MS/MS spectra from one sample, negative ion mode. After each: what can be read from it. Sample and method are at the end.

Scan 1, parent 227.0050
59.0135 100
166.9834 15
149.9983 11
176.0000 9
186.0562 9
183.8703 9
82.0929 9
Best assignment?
Formula candidates: C6H11O5S2- (59% of fragment height). The spectrum may be mixed. Eluted at 20.7 min. Energy setting: 35.

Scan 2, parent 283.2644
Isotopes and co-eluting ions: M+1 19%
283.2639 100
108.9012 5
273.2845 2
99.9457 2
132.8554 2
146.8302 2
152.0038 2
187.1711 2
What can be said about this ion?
Best ion formula, uncertain: C18H35O2-. Eluted at 20.7 min. Energy setting: 35.

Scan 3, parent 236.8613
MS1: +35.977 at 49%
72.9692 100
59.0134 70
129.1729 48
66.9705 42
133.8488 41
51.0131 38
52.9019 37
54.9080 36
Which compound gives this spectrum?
Likely inorganic or metal-containing ion. Eluted at 20.7 min. Energy setting: 35.

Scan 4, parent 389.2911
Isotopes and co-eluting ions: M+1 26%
59.0135 100 "C2H3O2-"
154.8507 5
50.9273 5
78.9406 5
172.8526 4
216.0883 4
155.0108 4
What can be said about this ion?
Best ion formula, uncertain: C21H41O6-. Eluted at 20.6 min. Energy setting: 35.

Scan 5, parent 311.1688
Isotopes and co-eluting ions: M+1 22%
311.1682 100 "C17H27O3S- (precursor)"
183.0117 51 "C8H7O3S-"
184.0196 10 "C8H8O3S-•"
200.8561 6
Best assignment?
Ion C17H27O3S-, likely [M-H]- of C17H28O3S; structure open. Class: Benzene and substituted derivatives. This scan alone may not settle the call. Eluted at 20.7 min. Energy setting: 35.
Possible structures for C17H28O3S [M-H]- (probability): 4-undecan-3-ylbenzenesulfonic acid, CCCCCCCCC(CC)c1ccc(S(=O)(=O)O)cc1 0.12; 4-undecan-6-ylbenzenesulfonic acid, CCCCCC(CCCCC)c1ccc(S(=O)(=O)O)cc1 0.10; C11-LAS, CCCCCCC(CCCC)c1ccc(S(=O)(=O)O)cc1 0.06; 4-undecan-2-ylbenzenesulfonic acid, CCCCCCCCCC(C)c1ccc(S(=O)(=O)O)cc1 0.06; something else 0.66

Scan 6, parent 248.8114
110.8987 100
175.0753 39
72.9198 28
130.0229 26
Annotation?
Likely inorganic or metal-containing ion. This scan alone may not settle the call. Eluted at 20.6 min. Energy setting: 35.

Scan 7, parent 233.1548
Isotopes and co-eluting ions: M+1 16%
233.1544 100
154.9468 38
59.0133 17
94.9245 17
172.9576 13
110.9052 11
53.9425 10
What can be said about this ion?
Best ion formula, uncertain: C15H21O2-. This scan alone may not settle the call. Eluted at 20.6 min. Energy setting: 35.

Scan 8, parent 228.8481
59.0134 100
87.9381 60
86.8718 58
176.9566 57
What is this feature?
Likely inorganic or metal-containing ion. Eluted at 20.6 min. Energy setting: 35.

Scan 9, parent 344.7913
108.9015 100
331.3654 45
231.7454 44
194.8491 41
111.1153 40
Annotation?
Likely inorganic or metal-containing ion. Eluted at 20.6 min. Energy setting: 35.

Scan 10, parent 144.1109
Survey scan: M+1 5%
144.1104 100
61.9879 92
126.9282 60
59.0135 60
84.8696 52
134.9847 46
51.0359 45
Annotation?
Best ion formula, uncertain: C8H15O2-. The selected precursor is its M+1 isotope peak. Eluted at 20.6 min. Energy setting: 35.

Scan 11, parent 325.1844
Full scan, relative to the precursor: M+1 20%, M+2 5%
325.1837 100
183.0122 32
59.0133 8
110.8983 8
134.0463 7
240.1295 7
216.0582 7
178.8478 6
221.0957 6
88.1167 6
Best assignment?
Best ion formula, uncertain: C18H29O3S-. Eluted at 20.6 min. Energy setting: 35.

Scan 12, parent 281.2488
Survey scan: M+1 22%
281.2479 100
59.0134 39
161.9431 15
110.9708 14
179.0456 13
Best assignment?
Best ion formula, uncertain: C18H33O2-. Eluted at 20.7 min. Energy setting: 35.

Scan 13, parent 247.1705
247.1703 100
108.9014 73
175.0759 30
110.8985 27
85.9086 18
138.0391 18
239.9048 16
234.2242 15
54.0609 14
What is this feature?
Best ion formula, uncertain: C16H23O2-. This scan alone may not settle the call. Much of the strong signal is not assigned to this ion. The spectrum may be mixed. Eluted at 20.7 min. Energy setting: 35.

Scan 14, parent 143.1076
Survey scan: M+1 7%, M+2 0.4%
59.0135 100 "C2H3O2-"
143.1074 75 "C8H15O2- (precursor)"
80.9163 11
134.9118 4
61.0176 4
66.9026 3
102.0319 3
64.9713 3
Identity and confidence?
Ion C8H15O2-, likely [M-H]- of C8H16O2; structure open. This scan alone may not settle the call. Eluted at 20.6 min. Energy setting: 35.
Possible structures for C8H16O2 [M-H]- (probability): Hexyl acetate, CCCCCCOC(C)=O 0.22; something else 0.78

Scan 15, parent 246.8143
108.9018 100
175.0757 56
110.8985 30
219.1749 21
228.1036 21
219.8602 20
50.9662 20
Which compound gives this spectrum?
Likely inorganic or metal-containing ion. This scan alone may not settle the call. The spectrum may be mixed. Eluted at 20.6 min. Energy setting: 35.

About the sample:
Organism: Vibrio cholerae
Instrument: Thermo Fusion Orbitrap
Strain: N16961 background
Material: bacterial cells
Method: hilic neg
Run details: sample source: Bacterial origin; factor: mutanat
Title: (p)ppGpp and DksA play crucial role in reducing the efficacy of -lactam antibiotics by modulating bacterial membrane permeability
